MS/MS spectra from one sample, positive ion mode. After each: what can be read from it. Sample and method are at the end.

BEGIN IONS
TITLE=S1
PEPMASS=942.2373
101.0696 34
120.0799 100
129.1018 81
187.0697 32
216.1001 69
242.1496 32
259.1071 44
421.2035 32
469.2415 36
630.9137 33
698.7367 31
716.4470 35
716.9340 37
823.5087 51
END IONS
Formula: undetermined. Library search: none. Eluted at 7.0 min.

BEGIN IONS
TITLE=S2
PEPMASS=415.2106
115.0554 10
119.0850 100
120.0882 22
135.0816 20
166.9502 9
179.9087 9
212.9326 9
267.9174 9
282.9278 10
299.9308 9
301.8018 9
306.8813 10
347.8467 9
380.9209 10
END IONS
Likely formula C24H30O6 ([M+H]+, ion C24H31O6+). Eluted at 7.8 min.
Assigned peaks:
  m/z 119.0850 C9H11+

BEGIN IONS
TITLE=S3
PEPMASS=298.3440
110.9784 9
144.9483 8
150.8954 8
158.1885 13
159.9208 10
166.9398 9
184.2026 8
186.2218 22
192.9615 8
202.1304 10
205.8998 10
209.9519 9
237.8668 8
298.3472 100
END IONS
Composition C20H44N+; not identified further. This scan alone may not settle the call. Eluted at 9.3 min.

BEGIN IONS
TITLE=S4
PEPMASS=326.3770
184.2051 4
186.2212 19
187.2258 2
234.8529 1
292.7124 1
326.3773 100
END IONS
Tentatively Didecyl-dimethylammonium, CCCCCCCCCC[N+](C)(C)CCCCCCCCCC or a related isomer (C22H48N, [M]+). Class: Organonitrogen compounds. This scan alone may not settle the call. Eluted at 10.1 min.
Assigned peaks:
  m/z 184.2051 C12H26N+
  m/z 186.2212 C12H28N+
  m/z 326.3773 C22H48N+ precursor
Candidates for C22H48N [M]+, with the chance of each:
  Didecyl-dimethylammonium, CCCCCCCCCC[N+](C)(C)CCCCCCCCCC 0.54
  decyl-dimethyl-(8-methylnonyl)azanium, CCCCCCCCCC[N+](C)(C)CCCCCCCC(C)C 0.04
  none of these 0.42

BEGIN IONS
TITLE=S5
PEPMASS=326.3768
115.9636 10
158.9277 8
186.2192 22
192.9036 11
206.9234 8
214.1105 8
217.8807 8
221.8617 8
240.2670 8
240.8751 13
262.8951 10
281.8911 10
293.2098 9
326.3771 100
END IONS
Tentative composition C22H48N+. Eluted at 10.6 min.

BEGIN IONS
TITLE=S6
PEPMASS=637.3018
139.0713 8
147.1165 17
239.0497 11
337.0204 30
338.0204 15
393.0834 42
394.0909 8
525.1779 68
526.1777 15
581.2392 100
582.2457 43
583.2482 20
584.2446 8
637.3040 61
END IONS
Tentative composition C33H51O8P2+. Eluted at 11.7 min.
Assigned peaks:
  m/z 147.1165 C11H15+
  m/z 393.0834 C15H23O8P2+
  m/z 525.1779 C25H35O8P2+
  m/z 581.2392 C29H43O8P2+ (loss of C4H8)
  m/z 637.3040 C33H51O8P2+ precursor
Candidates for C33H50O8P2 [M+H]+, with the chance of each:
  CC(C)(C)c1ccc(OP2(=O)OCC3(CO2)COP(=O)(Oc2ccc(C(C)(C)C)cc2C(C)(C)C)OC3)c(C(C)(C)C)c1 0.47
  none of these 0.53

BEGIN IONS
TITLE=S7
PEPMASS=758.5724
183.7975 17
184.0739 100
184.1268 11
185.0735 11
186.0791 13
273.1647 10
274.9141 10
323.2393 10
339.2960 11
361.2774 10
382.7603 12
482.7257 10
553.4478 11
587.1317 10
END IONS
Likely formula C42H80NO8P ([M+H]+, ion C42H81NO8P+). This scan alone may not settle the call. Eluted at 12.3 min.
Assigned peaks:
  m/z 273.1647 C21H21+

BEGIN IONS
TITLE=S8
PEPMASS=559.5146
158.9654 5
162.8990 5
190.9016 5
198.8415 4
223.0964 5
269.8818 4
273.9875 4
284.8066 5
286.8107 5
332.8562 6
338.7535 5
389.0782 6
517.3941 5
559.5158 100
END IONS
Composition C34H68N2NaO2+; not identified further. Another ion of the same compound would help confirm this. Eluted at 13.9 min.

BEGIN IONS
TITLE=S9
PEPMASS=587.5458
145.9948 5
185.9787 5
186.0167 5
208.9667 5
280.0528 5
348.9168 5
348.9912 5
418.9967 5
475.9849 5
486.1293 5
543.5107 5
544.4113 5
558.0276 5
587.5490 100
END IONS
Tentative composition C36H72N2NaO2+. Another ion of the same compound would help confirm this. Eluted at 14.4 min.

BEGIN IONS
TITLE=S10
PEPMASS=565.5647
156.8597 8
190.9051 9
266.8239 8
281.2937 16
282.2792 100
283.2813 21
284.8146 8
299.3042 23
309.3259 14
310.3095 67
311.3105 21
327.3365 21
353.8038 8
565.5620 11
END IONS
Likely N-[2-(hexadecanoylamino)ethyl]octadecanamide, CCCCCCCCCCCCCCCCCC(=O)NCCNC(=O)CCCCCCCCCCCCCCC or a close isomer (C36H72N2O2, [M+H]+). Class: Fatty Acyls. This scan alone may not settle the call. Eluted at 14.4 min.
Assigned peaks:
  m/z 281.2937 C18H37N2+
  m/z 282.2792 C18H36NO+
  m/z 299.3042 C18H39N2O+
  m/z 309.3259 C20H41N2+
  m/z 310.3095 C20H40NO+
  m/z 327.3365 C20H43N2O+
  m/z 565.5620 C36H73N2O2+ precursor
Candidates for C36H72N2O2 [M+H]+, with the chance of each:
  N-[2-(hexadecanoylamino)ethyl]octadecanamide, CCCCCCCCCCCCCCCCCC(=O)NCCNC(=O)CCCCCCCCCCCCCCC 0.73
  none of these 0.27

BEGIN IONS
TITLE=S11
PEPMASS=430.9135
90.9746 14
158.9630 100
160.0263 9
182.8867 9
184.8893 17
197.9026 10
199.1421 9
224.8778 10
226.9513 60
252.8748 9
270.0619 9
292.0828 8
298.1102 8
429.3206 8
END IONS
Likely inorganic or metal-containing ion. This scan alone may not settle the call. Eluted at 16.3 min.

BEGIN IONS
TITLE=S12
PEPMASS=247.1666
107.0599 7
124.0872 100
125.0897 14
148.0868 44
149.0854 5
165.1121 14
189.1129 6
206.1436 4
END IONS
Tentative composition C12H19N6+. Eluted at 16.3 min.
Assigned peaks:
  m/z 107.0599 C6H7N2+
  m/z 124.0872 C6H10N3+
  m/z 148.0868 C8H10N3+ (loss of C4H9N3)
  m/z 165.1121 C8H13N4+ (loss of C4H6N2)
  m/z 189.1129 C10H13N4+ (loss of C2H6N2)

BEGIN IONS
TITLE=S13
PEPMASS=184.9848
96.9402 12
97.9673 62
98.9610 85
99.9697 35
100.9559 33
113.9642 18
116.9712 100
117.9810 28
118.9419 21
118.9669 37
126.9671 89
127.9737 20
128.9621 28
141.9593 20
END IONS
Likely inorganic or metal-containing ion. Eluted at 16.4 min.

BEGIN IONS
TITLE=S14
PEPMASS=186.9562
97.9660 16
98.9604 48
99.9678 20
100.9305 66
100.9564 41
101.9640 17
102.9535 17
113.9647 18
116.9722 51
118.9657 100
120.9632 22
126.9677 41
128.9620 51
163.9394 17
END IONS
Likely inorganic or metal-containing ion. This scan alone may not settle the call. Eluted at 16.4 min.

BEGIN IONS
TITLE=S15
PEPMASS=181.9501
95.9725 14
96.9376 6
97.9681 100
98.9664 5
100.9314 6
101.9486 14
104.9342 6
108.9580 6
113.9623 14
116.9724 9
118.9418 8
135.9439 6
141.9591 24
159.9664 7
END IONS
Likely inorganic or metal-containing ion. Eluted at 16.6 min.

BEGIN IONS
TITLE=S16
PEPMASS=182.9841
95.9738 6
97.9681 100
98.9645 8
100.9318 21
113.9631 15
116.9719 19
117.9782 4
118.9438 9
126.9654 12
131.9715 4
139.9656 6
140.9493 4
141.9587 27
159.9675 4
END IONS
Likely inorganic or metal-containing ion. Eluted at 16.9 min.

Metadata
Sample origin: Homo sapiens
Mass spectrometer: maXis
Method: aqueous extract, maXis
Material: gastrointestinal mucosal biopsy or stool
Study: Human dataset
